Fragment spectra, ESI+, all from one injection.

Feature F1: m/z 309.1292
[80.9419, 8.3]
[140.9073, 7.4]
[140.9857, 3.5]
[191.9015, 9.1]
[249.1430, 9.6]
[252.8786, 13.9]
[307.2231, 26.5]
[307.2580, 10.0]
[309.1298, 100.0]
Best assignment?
Composition C14H22NaO6+; not identified further. This ion alone may not settle the call. Retention 9.4 min.

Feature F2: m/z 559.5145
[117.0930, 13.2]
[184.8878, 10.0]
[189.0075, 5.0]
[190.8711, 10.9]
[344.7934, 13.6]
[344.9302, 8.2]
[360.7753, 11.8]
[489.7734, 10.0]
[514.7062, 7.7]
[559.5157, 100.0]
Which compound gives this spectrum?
Tentative composition C34H68N2NaO2+. This ion alone may not settle the call. Retention 8.8 min.

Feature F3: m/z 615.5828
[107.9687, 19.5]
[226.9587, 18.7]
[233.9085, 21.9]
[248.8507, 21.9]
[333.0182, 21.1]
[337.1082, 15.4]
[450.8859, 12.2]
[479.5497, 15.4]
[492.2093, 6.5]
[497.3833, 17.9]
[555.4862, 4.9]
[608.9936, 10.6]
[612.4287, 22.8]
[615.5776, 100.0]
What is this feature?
Tentative composition C38H76N2NaO2+. This ion alone may not settle the call. Retention 9.4 min.

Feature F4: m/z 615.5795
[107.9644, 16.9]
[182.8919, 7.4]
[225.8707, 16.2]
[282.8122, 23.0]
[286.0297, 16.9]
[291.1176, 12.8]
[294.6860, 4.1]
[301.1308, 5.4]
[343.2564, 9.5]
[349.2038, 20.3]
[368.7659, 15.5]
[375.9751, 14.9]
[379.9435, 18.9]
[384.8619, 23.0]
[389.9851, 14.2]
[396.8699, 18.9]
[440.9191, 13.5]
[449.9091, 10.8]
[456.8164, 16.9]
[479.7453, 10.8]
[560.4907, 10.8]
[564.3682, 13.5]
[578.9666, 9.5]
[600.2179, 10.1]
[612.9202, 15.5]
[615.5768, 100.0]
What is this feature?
Tentative composition C38H76N2NaO2+. This ion alone may not settle the call. Much of the strong signal is not assigned to this ion. Retention 9.4 min.

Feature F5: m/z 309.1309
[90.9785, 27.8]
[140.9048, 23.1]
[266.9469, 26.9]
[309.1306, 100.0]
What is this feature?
Composition C14H22NaO6+; not identified further. This ion alone may not settle the call. Retention 9.4 min.

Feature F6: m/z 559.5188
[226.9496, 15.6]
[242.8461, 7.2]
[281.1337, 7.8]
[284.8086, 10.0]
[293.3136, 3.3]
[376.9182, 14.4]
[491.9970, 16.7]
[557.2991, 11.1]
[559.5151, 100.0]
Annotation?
Tentative composition C34H68N2NaO2+. This ion alone may not settle the call. Retention 8.8 min.

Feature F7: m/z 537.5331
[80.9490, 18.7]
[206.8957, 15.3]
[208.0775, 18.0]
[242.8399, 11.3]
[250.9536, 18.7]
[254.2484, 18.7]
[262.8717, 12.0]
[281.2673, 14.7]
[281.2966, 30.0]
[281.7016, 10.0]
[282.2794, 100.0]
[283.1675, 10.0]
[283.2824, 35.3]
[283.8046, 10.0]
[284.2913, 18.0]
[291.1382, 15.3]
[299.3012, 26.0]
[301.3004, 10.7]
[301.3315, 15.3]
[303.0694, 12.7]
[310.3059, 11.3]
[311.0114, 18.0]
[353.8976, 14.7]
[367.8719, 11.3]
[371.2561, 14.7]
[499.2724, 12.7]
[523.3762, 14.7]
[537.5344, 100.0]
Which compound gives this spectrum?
Tentative composition C34H69N2O2+. Retention 8.8 min.

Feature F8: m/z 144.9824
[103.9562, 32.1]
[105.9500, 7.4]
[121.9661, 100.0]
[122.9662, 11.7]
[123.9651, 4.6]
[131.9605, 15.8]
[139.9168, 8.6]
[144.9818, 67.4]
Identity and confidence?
Tentative composition C5H2N2NaS+. A better scan would help confirm this. Much of the strong signal is not assigned to this ion. Retention 10.0 min.

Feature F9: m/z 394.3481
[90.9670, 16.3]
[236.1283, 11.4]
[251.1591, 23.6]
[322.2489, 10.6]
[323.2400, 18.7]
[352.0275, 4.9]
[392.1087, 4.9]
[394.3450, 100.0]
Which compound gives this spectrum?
Tentative composition C28H44N+. A better scan would help confirm this. Retention 9.0 min.

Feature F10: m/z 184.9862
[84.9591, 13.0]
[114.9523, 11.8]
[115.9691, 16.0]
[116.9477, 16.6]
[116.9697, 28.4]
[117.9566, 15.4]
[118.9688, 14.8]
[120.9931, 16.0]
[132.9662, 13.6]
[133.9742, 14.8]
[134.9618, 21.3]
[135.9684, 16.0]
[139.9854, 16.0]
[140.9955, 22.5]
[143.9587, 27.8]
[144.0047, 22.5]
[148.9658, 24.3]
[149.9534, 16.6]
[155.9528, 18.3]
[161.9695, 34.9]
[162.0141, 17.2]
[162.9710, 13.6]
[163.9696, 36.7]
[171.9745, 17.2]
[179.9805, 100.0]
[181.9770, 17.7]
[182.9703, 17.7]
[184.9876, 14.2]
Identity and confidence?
Reads as inorganic or metal-containing ion. A better scan would help confirm this. Retention 10.0 min.

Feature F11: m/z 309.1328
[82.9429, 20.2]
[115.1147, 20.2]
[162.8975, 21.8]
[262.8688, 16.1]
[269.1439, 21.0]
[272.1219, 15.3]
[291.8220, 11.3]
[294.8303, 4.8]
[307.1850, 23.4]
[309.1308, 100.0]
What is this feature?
Tentative composition C14H22NaO6+. This ion alone may not settle the call. Much of the strong signal is not assigned to this ion. Retention 9.3 min.

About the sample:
Mass spectrometer: maXis
Method: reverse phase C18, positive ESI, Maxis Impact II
Run type: blank
Title: Lululemon clothes study
Keywords: clothes, beauty
